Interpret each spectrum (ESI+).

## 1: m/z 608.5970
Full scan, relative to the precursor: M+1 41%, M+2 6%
55.0549 29 <C4H7+>,
57.0342 9 <C3H5O+>,
57.0707 37 <C4H9+>,
67.0548 20 <C5H7+>,
69.0706 48 <C5H9+>,
71.0495 8 <C4H7O+>,
71.0862 24 <C5H11+>,
75.0447 18 <C3H7O2+>,
81.0704 35 <C6H9+>,
83.0861 74 <C6H11+>,
85.1014 25 <C6H13+>,
95.0860 50 <C7H11+>,
97.0344 9,
97.1016 100 <C7H13+>,
109.1013 19 <C8H13+>,
111.1170 31 <C8H15+>,
123.1163 14 <C9H15+>,
125.1329 16 <C9H17+>,
128.0960 9,
137.1318 7,
154.9575 8,
266.2818 12,
303.7565 8,
307.2976 13,
334.7242 8
Assignment: Tentative composition C39H78NO3+. Confidence 0.70. RT = 15.9 min CE 30.
Candidates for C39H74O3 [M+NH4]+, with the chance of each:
  icos-9-enyl octadec-9-enyl carbonate, CCCCCCCCC=CCCCCCCCCOC(=O)OCCCCCCCCC=CCCCCCCCCCC: 0.12
  CCCCCCCCC=CCCCCCCCCOCC1COC(CCCCCCCC=CCCCCCCCC)O1 (in silico): 0.04
  none of these: 0.84

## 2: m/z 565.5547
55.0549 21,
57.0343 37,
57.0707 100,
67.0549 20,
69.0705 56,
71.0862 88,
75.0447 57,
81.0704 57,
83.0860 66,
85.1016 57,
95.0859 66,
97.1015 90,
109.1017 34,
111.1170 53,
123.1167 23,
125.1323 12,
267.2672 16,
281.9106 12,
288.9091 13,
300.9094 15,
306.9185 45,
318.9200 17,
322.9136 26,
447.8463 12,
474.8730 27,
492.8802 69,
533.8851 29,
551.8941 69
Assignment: Reads as inorganic or metal-containing ion. Confidence 0.80. The spectrum may be mixed. RT = 16.0 min CE 30.

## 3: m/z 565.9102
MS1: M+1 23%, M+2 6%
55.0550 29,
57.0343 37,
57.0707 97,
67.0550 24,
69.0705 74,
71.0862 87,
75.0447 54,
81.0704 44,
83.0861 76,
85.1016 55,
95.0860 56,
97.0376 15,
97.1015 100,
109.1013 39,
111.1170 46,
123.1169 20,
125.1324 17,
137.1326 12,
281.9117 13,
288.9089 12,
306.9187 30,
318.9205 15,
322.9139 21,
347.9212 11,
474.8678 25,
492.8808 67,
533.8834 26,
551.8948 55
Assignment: Reads as inorganic or metal-containing ion. A better scan would help confirm this. Confidence 0.78. RT = 16.0 min CE 30.

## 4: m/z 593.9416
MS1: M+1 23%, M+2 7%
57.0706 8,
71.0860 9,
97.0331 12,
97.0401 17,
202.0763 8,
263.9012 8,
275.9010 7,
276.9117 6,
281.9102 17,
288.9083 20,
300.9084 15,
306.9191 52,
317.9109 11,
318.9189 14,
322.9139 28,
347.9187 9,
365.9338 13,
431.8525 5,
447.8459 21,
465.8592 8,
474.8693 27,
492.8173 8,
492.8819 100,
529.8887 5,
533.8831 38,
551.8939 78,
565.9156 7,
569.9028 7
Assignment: Reads as inorganic or metal-containing ion. Confidence 0.80. RT = 16.0 min CE 30.

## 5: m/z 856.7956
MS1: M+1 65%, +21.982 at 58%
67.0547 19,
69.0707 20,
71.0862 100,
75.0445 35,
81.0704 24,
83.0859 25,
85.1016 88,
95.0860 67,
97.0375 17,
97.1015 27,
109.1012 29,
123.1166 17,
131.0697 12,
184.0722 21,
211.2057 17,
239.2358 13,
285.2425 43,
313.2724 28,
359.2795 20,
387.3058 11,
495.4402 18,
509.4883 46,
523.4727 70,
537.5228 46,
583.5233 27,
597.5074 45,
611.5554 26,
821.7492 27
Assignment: Low-mass fragments fit 123.1166 C9H15+, 109.1012 C8H13+, 97.1015 C7H13+, 95.0860 C7H11+, 85.1016 C6H13+, 83.0859 C6H11+, 81.0704 C6H9+, 75.0445 C3H7O2+, 67.0547 C5H7+. RT = 16.0 min CE 30.

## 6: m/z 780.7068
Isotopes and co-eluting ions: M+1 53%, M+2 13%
55.0549 10 <C4H7+>,
57.0706 62 <C4H9+>,
67.0549 35 <C5H7+>,
69.0706 44 <C5H9+>,
71.0862 56 <C5H11+>,
81.0705 65 <C6H9+>,
83.0860 32 <C6H11+>,
85.1017 40 <C6H13+>,
95.0859 72 <C7H11+>,
97.0352 57,
97.1016 21 <C7H13+>,
102.1275 11,
109.1015 41 <C8H13+>,
111.0807 13 <C7H11O+>,
121.1016 28 <C9H13+>,
123.1165 15 <C9H15+>,
191.1792 11 <C14H23+>,
481.4228 11,
495.4398 25,
507.4401 54,
509.4550 100,
521.4564 49 <C33H61O4+>,
523.4718 34 <C33H63O4+>,
535.4715 95,
537.4876 18 <C34H65O4+>,
549.4864 13,
563.4998 17,
577.5222 12
Assignment: Ion formula C48H94NO6+; adduct and structure open. Likely class: Glycerolipids. Confidence 1.00. RT = 16.0 min CE 30.

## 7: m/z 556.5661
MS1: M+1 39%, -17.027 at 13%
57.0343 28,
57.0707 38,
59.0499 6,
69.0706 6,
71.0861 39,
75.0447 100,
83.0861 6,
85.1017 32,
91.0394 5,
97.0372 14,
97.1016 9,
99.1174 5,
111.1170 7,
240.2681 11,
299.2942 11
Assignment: Low-mass fragments fit 111.1170 C8H15+, 99.1174 C7H15+, 97.1016 C7H13+, 91.0394 C3H7O3+, 85.1017 C6H13+, 83.0861 C6H11+, 75.0447 C3H7O2+, 71.0861 C5H11+. RT = 16.0 min CE 30.

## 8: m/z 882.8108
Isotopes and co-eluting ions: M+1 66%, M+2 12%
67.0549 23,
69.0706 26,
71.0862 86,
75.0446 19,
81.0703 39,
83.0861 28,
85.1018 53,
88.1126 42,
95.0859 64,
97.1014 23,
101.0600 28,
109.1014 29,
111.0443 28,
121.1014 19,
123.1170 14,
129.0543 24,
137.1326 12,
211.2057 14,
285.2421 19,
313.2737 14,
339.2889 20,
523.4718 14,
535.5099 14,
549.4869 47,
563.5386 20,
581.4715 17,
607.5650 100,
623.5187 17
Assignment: Low-mass fragments fit 137.1326 C10H17+, 123.1170 C9H15+, 121.1014 C9H13+, 111.0443 C6H7O2+, 109.1014 C8H13+, 101.0600 C5H9O2+, 97.1014 C7H13+, 95.0859 C7H11+, 88.1126 C5H14N+, 85.1018 C6H13+, 83.0861 C6H11+, 81.0703 C6H9+, 75.0446 C3H7O2+, 71.0862 C5H11+, 67.0549 C5H7+. RT = 16.0 min CE 30.

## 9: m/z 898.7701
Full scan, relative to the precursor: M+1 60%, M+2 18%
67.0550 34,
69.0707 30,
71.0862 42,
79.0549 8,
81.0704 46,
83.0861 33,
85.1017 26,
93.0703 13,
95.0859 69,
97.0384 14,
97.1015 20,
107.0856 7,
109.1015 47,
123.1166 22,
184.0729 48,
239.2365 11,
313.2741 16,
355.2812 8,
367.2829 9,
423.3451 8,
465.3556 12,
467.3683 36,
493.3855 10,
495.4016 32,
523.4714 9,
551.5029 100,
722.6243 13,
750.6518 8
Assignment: Low-mass fragments fit 109.1015 C8H13+, 107.0856 C8H11+, 97.1015 C7H13+, 95.0859 C7H11+, 93.0703 C7H9+, 85.1017 C6H13+, 83.0861 C6H11+, 81.0704 C6H9+, 79.0549 C6H7+. RT = 16.0 min CE 30.

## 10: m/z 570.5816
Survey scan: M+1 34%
57.0343 34 <C3H5O+>,
57.0707 52 <C4H9+>,
71.0862 60 <C5H11+>,
75.0447 100 <C3H7O2+>,
85.1019 38 <C6H13+>,
89.0602 17,
97.0362 11,
97.1019 13 <C7H13+>,
184.0755 11,
503.1759 7,
522.1182 7
Assignment: Tentative composition C36H76NO3+. RT = 16.0 min CE 30.

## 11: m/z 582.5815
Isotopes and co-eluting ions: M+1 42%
53.0052 5,
55.0550 16 <C4H7+>,
56.9484 5,
57.0343 41 <C3H5O+>,
57.0706 62 <C4H9+>,
67.0549 14 <C5H7+>,
69.0706 45 <C5H9+>,
71.0499 6 <C4H7O+>,
71.0862 45 <C5H11+>,
75.0447 100 <C3H7O2+>,
81.0704 31 <C6H9+>,
83.0861 58 <C6H11+>,
85.1018 40 <C6H13+>,
91.0395 6 <C3H7O3+>,
95.0860 38 <C7H11+>,
97.0347 13,
97.1016 69 <C7H13+>,
109.1014 18 <C8H13+>,
111.1169 40 <C8H15+>,
121.1012 8 <C9H13+>,
123.1170 15 <C9H15+>,
125.1323 9 <C9H17+>,
129.9968 6,
137.1319 6 <C10H17+>,
240.2680 6,
266.2848 6 <C18H36N+>,
305.8966 5,
503.5141 6
Assignment: Tentative composition C37H76NO3+. Confidence 0.77. RT = 16.1 min CE 30.

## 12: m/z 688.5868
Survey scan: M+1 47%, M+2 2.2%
57.0706 8 <C4H9+>,
69.0706 7 <C5H9+>,
71.0861 7 <C5H11+>,
81.0704 16 <C6H9+>,
83.0859 8 <C6H11+>,
95.0862 20 <C7H11+>,
97.1015 6 <C7H13+>,
105.0699 6 <C8H9+>,
107.0854 6 <C8H11+>,
109.1014 14 <C8H13+>,
111.1171 6 <C8H15+>,
119.0856 6 <C9H11+>,
121.1010 9 <C9H13+>,
123.1170 6 <C9H15+>,
133.1012 7 <C10H13+>,
135.1167 15 <C10H15+>,
147.1168 27 <C11H15+>,
149.1322 12 <C11H17+>,
161.1324 22 <C12H17+>,
175.1482 12 <C13H19+>,
189.1640 7 <C14H21+>,
201.1627 7,
219.2108 6 <C16H27+>,
229.1946 6,
243.2106 7 <C18H27+>,
257.2252 5,
367.3348 13,
369.3513 100
Assignment: Ion C43H78NO5+, likely [M+NH4]+ of C43H74O5; structure open. Confidence 0.75. RT = 16.1 min CE 30.

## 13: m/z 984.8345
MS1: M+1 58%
86.0969 9 <C5H12N+>,
124.9998 5 <C2H6O4P+>,
184.0731 100 <C5H15NO4P+>,
984.8331 11 <precursor>
Assignment: A weak lead: PC 50:1, C58H114NO8P, [M+H]+. Confidence 0.68. RT = 16.1 min CE 30.

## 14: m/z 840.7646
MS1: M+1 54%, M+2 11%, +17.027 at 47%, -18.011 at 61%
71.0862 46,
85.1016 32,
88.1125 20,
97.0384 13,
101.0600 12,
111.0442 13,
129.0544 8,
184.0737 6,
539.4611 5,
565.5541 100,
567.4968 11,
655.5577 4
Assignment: Low-mass fragments fit 111.0442 C6H7O2+, 101.0600 C5H9O2+, 88.1125 C5H14N+, 85.1016 C6H13+, 71.0862 C5H11+. RT = 16.1 min CE 30.

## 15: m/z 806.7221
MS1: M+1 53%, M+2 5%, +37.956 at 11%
57.0706 23 <C4H9+>,
67.0548 25 <C5H7+>,
69.0705 25 <C5H9+>,
71.0862 18 <C5H11+>,
81.0705 40 <C6H9+>,
83.0860 47 <C6H11+>,
85.1015 17 <C6H13+>,
95.0858 48 <C7H11+>,
97.0355 18,
97.1015 28 <C7H13+>,
109.1016 45 <C8H13+>,
121.1012 30 <C9H13+>,
123.1168 27 <C9H15+>,
135.1171 25 <C10H15+>,
184.0732 14 <C9H12O4+•>,
237.2214 21 <C16H29O+>,
299.2579 14 <C18H35O3+>,
313.2736 23 <C19H37O3+>,
339.2879 25,
507.4434 14 <C32H59O4+>,
521.4545 35,
533.4530 19,
535.4716 100,
547.4708 37,
549.4853 32,
561.4885 24 <C36H65O4+>,
563.4996 28,
771.7134 29 <C50H93NO4+•>
Assignment: Ion formula C50H96NO6+; adduct and structure open. Likely class: Glycerolipids. Confidence 1.00. RT = 16.1 min CE 30.

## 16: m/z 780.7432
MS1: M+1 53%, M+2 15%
55.0549 14 <C4H7+>,
57.0339 10 <C3H5O+>,
57.0707 50 <C4H9+>,
67.0550 12 <C5H7+>,
69.0704 26 <C5H9+>,
71.0862 35 <C5H11+>,
81.0705 37 <C6H9+>,
83.0860 28 <C6H11+>,
85.1018 29 <C6H13+>,
95.0860 38 <C7H11+>,
97.0356 35,
97.0414 10,
97.1014 21 <C7H13+>,
102.1281 10,
109.1015 26 <C8H13+>,
111.1173 12 <C8H15+>,
121.1014 14 <C9H13+>,
123.1167 18 <C9H15+>,
285.2420 54,
313.2725 49,
339.2881 22,
481.4591 17,
507.4828 32,
509.4554 26,
521.4532 18,
523.4710 11,
535.5148 12,
745.7056 100
Assignment: Ion formula C49H98NO5+; adduct and structure open. Likely class: Glycerolipids. Confidence 0.98. RT = 16.1 min CE 30.

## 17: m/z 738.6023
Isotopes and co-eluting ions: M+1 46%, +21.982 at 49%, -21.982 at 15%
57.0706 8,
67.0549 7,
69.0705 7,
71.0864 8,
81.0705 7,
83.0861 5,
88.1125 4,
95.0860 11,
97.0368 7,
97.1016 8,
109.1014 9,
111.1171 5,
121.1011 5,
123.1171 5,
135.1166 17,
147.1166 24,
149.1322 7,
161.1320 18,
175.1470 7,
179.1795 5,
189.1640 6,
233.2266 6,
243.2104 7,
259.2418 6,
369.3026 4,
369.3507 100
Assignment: Tentative composition C47H80NO5+. RT = 16.1 min CE 30.

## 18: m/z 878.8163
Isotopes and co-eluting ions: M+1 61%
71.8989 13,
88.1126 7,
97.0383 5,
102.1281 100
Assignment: Tentative composition C55H108NO6+. Confidence 0.89. RT = 16.2 min CE 30.

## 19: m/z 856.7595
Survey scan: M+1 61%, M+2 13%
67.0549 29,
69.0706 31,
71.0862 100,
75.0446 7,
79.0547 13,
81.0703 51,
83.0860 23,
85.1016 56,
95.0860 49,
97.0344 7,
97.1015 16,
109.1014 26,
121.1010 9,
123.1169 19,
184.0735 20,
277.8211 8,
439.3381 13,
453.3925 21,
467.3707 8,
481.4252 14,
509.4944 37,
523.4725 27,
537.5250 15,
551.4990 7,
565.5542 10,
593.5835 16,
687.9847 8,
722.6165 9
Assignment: Low-mass fragments fit 123.1169 C9H15+, 121.1010 C9H13+, 109.1014 C8H13+, 97.1015 C7H13+, 95.0860 C7H11+, 85.1016 C6H13+, 83.0860 C6H11+, 81.0703 C6H9+, 79.0547 C6H7+, 75.0446 C3H7O2+. RT = 16.2 min CE 30.

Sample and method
Source: Mus musculus
MS platform: Thermo Q Exactive Plus Orbitrap
Study design: Mouse N2A cells lacking Piezo1 were transfected with an empty tdTomato vector (mock), TMEM120A or TMEM120B. Lipid profiles were compared to test whether TMEM120A changes cellular lipid content, which could explain its inhibition of PIEZO2 channels.
Strain: N2A Piezo1 knockout cell line
Material: Neuro2A cells
Time: 48 hours after transfection
Method: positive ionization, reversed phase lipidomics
Sample metadata: chromatography: Reversed phase; Agilent InfinityLab Poroshell 120 EC-C18 (100 x 3mm,2.7um)
Dataset: Analysis of lipid profiles of N2A-Pz1-KO cells expressing tdTOMATO-vector (mock), TMEM120A, or TMEM120B
Repository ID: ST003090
